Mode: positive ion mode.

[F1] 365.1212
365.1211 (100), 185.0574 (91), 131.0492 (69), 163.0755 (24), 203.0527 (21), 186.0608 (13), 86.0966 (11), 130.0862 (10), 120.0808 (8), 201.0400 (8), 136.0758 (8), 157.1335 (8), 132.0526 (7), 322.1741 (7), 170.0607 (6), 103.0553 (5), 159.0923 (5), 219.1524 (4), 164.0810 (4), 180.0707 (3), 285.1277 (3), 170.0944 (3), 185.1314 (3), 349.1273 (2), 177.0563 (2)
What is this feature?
Neutral losses: C6H12O6 to 185.0574. By mass alone: 120.0808 C8H10N+, 86.0966 C5H12N+. RT = 1.9 min

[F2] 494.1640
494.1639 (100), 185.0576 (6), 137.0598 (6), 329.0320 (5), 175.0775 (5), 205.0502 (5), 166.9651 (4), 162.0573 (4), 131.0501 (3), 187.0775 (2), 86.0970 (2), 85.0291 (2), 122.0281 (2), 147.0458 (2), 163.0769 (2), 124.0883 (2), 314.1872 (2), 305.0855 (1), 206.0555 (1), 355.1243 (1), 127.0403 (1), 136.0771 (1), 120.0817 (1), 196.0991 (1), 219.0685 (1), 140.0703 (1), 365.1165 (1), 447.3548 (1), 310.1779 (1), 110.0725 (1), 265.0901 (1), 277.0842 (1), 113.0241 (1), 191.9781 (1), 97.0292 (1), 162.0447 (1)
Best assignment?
By mass alone: 120.0817 C8H10N+, 113.0241 C5H5O3+, 97.0292 C5H5O2+, 86.0970 C5H12N+, 85.0291 C4H5O2+. Commonly read as 120.0817 (phenylalanine immonium), 86.0970 (leucine or isoleucine immonium), though other structures fit. RT = 1.9 min

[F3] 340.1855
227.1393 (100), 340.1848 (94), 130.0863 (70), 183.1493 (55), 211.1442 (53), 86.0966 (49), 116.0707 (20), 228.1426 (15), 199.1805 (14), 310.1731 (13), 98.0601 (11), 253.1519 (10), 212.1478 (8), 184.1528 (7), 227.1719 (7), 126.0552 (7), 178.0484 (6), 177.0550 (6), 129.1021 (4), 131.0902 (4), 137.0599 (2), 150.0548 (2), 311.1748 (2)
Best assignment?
By mass alone: 126.0552 C6H8NO2+, 116.0707 C5H10NO2+, 86.0966 C5H12N+. Commonly read as 86.0966 (leucine or isoleucine immonium), though other structures fit. RT = 2.0 min

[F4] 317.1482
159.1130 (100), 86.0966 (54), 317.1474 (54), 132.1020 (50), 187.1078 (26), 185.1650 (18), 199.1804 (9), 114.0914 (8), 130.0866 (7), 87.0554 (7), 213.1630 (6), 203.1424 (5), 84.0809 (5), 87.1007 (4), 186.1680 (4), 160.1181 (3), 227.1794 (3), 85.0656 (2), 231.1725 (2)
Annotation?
C15H22N2NaO4+; most likely C15H22N2O4 as [M+Na]+. No structure assigned. This ion alone may not settle the call. Confidence 0.89. RT = 2.0 min.
Annotated peaks: 84.0809 = C5H10N+ | 86.0966 = C5H12N+ | 87.0554 = C3H7N2O+ | 114.0914 = C6H12NO+ | 130.0866 = C6H12NO2+ | 132.1020 = C6H14NO2+ | 159.1130 = C7H15N2O2+ | 187.1078 = C8H15N2O3+ | 203.1424 = C14H19O+ | 317.1474 = precursor

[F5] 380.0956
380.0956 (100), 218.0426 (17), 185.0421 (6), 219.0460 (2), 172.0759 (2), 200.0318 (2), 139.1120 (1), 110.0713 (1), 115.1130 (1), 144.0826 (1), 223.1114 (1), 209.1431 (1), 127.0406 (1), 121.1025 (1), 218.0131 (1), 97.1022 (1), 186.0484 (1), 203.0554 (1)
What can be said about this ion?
[M+Na]+ of C15H19NO9; a weak lead is HMBOA + O-Hex, COc1ccc2c(c1)OC(OC1OC(CO)C(O)C(O)C1O)C(=O)N2 or something close to it. Confidence 0.68. RT = 2.0 min.
Ranked candidates for C15H19NO9 [M+Na]+: HMBOA + O-Hex, COc1ccc2c(c1)OC(OC1OC(CO)C(O)C(O)C1O)C(=O)N2 (0.68) | cyclo-dopa 5-O-glucoside, O=C(O)C1Cc2cc(OC3OC(CO)C(O)C(O)C3O)c(O)cc2N1 (0.08) | O=C1Nc2ccc(CO)cc2OC1OC1OC(CO)C(O)C(O)C1O (0.03) | none of these (0.21)
Annotated peaks: 139.1120 = C9H15O+ | 172.0759 = C11H10NO+ | 185.0421 = C6H10NaO5+ | 200.0318 = C9H7NNaO3+ | 218.0426 = C9H9NNaO4+ | 380.0956 = precursor

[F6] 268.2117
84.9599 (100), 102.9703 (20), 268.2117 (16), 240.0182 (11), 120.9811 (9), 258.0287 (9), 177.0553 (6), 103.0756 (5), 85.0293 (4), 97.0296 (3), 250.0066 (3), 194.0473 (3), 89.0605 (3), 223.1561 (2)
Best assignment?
Ion formula probably C12H30NO5+. A better scan would help confirm this. Some main peaks are unassigned, so the spectrum may be mixed. RT = 2.0 min

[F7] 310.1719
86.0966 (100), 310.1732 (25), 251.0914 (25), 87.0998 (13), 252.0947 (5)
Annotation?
C13H25N3NaO4+; most likely C13H25N3O4 as [M+Na]+. No structure assigned. This ion alone may not settle the call. Confidence 0.78. RT = 2.0 min.
Annotated peaks: 86.0966 = C5H12N+ | 310.1732 = precursor

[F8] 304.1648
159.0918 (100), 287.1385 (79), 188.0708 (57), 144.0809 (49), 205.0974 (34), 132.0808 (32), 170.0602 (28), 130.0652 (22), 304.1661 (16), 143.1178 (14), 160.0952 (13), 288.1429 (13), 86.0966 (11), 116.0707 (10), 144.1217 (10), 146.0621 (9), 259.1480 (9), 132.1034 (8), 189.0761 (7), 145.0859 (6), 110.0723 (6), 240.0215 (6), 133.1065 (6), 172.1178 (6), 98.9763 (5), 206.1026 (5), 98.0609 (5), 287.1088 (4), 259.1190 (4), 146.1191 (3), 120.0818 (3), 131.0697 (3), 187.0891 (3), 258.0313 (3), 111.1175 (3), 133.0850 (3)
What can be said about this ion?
[M+H]+ of C16H21N3O3; a weak lead is tryptophylvaline, CC(C)C(NC(=O)C(N)Cc1c[nH]c2ccccc12)C(=O)O or something close to it. Confidence 0.55. RT = 2.0 min.
Ranked candidates for C16H21N3O3 [M+H]+: tryptophylvaline, CC(C)C(NC(=O)C(N)Cc1c[nH]c2ccccc12)C(=O)O (0.55) | Val-trp, CC(C)C(N)C(=O)NC(Cc1c[nH]c2ccccc12)C(=O)O (0.11) | none of these (0.34)
Annotated peaks: 86.0966 = C5H12N+ | 98.0609 = C5H8NO+ | 116.0707 = C5H10NO2+ | 130.0652 = C9H8N+ | 132.0808 = C9H10N+ | 143.1178 = C7H15N2O+ | 144.0809 = C10H10N+ | 159.0918 = C10H11N2+ | 170.0602 = C11H8NO+ | 188.0708 = C11H10NO2+ | 205.0974 = C11H13N2O2+ (C5H9NO lost) | 287.1385 = C16H19N2O3+ (NH3 lost) | 304.1661 = precursor

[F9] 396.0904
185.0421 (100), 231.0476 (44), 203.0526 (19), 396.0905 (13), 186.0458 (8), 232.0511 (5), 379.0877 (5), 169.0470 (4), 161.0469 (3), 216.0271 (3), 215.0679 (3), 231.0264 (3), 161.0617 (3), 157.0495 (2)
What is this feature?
[M+Na]+ of C15H19NO10; probably DIMBOA + O-Hex, COc1ccc2c(c1)OC(OC1OC(CO)C(O)C(O)C1O)C(=O)N2O or a near isomer. Confidence 0.85. RT = 2.0 min.
Ranked candidates for C15H19NO10 [M+Na]+: DIMBOA + O-Hex, COc1ccc2c(c1)OC(OC1OC(CO)C(O)C(O)C1O)C(=O)N2O (0.85) | none of these (0.15)
Annotated peaks: 185.0421 = C6H10NaO5+ | 203.0526 = C6H12NaO6+ | 231.0476 = C7H12NaO7+ | 396.0905 = precursor

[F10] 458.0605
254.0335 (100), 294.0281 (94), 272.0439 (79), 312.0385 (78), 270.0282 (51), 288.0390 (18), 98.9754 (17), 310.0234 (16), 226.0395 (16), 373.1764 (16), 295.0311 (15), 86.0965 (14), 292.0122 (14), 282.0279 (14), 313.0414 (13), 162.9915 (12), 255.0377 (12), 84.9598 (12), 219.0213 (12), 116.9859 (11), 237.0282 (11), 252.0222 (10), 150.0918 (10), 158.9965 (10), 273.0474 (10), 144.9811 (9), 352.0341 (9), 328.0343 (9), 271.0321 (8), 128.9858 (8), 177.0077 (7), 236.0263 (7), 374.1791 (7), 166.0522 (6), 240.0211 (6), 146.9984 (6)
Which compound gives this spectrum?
Neutral losses: C6H8O6 to 282.0279. By mass alone: 150.0918 C9H12NO+, 86.0965 C5H12N+. RT = 2.0 min

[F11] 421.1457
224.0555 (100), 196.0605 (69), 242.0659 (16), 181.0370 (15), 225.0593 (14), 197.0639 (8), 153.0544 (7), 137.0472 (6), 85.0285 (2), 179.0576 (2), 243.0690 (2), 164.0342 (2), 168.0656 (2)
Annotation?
[M+NH4]+ of C16H21NO11; probably COc1ccc2c(c1OC)OC(OC1OC(CO)C(O)C(O)C1O)C(=O)N2O or a near isomer. Confidence 0.72. RT = 2.0 min.
Ranked candidates for C16H21NO11 [M+NH4]+: COc1ccc2c(c1OC)OC(OC1OC(CO)C(O)C(O)C1O)C(=O)N2O (0.72) | none of these (0.28)
Annotated peaks: 153.0544 = C8H9O3+ | 181.0370 = C8H7NO4+• | 196.0605 = C9H10NO4+ | 224.0555 = C10H10NO5+ | 242.0659 = C10H12NO6+

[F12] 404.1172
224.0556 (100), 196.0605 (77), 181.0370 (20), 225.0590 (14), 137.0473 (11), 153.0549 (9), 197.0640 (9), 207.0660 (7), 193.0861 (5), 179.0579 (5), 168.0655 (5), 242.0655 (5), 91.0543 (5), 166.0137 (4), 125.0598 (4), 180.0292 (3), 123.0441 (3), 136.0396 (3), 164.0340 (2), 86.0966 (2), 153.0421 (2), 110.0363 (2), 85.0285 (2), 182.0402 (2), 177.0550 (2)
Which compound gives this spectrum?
[M+H]+ of C16H21NO11; a weak lead is COc1ccc2c(c1OC)OC(OC1OC(CO)C(O)C(O)C1O)C(=O)N2O or something close to it. Likely class: Organooxygen compounds. Confidence 0.58. RT = 2.0 min.
Ranked candidates for C16H21NO11 [M+H]+: COc1ccc2c(c1OC)OC(OC1OC(CO)C(O)C(O)C1O)C(=O)N2O (0.58) | COc1cc2c(cc1OC)N(O)C(=O)C(OC1OC(CO)C(O)C(O)C1O)O2 (in silico) (0.03) | none of these (0.39)
Annotated peaks: 91.0543 = C7H7+ | 137.0473 = C7H7NO2+• | 153.0549 = C8H9O3+ | 168.0655 = C8H10NO3+ | 181.0370 = C8H7NO4+• | 193.0861 = C11H13O3+ | 196.0605 = C9H10NO4+ | 207.0660 = C11H11O4+ | 224.0556 = C10H10NO5+ | 242.0655 = C10H12NO6+

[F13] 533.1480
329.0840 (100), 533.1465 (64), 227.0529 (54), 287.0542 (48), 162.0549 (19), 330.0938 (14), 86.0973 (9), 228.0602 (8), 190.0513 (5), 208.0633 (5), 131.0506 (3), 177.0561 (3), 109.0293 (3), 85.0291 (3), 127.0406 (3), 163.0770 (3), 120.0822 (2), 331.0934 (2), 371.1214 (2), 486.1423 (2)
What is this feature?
C20H30NaO15+; most likely C20H30O15 as [M+Na]+. No structure assigned. Confidence 0.89. RT = 2.0 min.
Ranked candidates for C20H30O15 [M+Na]+: CC(=O)OCC1OC(OC2(COC(C)=O)OC(CO)C(O)C2O)C(OC(C)=O)C(OC(C)=O)C1O (0.12) | CC(=O)OCC1OC(OC2(COC(C)=O)OC(CO)C(O)C2O)C(OC(C)=O)C(O)C1OC(C)=O (0.09) | none of these (0.79)
Annotated peaks: 227.0529 = C8H12NaO6+ | 329.0840 = C12H18NaO9+ | 533.1465 = precursor

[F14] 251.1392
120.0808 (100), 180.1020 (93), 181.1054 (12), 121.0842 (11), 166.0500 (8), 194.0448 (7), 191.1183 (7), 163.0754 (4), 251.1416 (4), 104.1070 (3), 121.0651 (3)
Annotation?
[M+H]+ of C13H18N2O3; a weak lead is COC(=O)C(Cc1ccccc1)NC(=O)C(C)N or something close to it. Confidence 0.61. RT = 2.1 min.
Ranked candidates for C13H18N2O3 [M+H]+: COC(=O)C(Cc1ccccc1)NC(=O)C(C)N (0.61) | none of these (0.39)
Annotated peaks: 120.0808 = C8H10N+ | 163.0754 = C10H11O2+ (C3H8N2O lost) | 166.0500 = C8H8NO3+ (C5H11N lost) | 180.1020 = C10H14NO2+ (C3H5NO lost) | 191.1183 = C11H15N2O+ (C2H4O2 lost) | 251.1416 = precursor

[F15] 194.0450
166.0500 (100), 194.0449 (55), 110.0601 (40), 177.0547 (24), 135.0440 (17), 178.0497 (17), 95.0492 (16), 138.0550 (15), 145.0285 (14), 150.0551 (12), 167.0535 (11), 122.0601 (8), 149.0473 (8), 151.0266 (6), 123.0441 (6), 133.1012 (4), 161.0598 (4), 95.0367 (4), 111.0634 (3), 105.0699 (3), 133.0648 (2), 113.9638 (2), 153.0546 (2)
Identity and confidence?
Ion formula C9H8NO4+; adduct and structure open. Confidence 1.00. RT = 2.1 min.
Ranked candidates: DIMBOA, COc1ccc2c(c1)OC(O)C(=O)N2O as [M+H-H2O]+ (0.30) | COc1ccc2c(c1)N(O)C(=O)C2=O as [M+H]+ (0.05) | none of these (0.65)
Annotated peaks: 95.0492 = C6H7O+ (C3HNO3 lost) | 110.0601 = C6H8NO+ (C3O3 lost) | 122.0601 = C7H8NO+ (C2O3 lost) | 123.0441 = C7H7O2+ (C2HNO2 lost) | 135.0440 = C8H7O2+ (CHNO2 lost) | 138.0550 = C7H8NO2+ (C2O2 lost) | 150.0551 = C8H8NO2+ (CO2 lost) | 166.0500 = C8H8NO3+ (CO lost) | 194.0449 = precursor

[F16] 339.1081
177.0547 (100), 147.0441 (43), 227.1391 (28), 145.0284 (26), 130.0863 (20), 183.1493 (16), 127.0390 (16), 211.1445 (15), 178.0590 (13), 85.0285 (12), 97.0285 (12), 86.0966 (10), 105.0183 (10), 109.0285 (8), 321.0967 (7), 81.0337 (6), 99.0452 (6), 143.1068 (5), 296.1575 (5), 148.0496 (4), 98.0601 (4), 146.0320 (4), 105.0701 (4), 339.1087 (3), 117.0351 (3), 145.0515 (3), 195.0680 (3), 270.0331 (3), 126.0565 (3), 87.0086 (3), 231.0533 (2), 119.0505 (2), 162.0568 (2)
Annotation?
Neutral losses: C6H10O5 to 177.0547. By mass alone: 109.0285 C6H5O2+, 105.0183 C3H5O4+, 86.0966 C5H12N+, 85.0285 C4H5O2+, 81.0337 C5H5O+. RT = 2.1 min

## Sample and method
Species: Zea mays
Acquired on: Q-Exactive
Preparation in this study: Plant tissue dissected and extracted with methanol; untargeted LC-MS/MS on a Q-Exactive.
Treatment: untreated control
Extract: methanol
Material: corn plant tissue
Project: Corn-Bacillus Interaction V
Tags: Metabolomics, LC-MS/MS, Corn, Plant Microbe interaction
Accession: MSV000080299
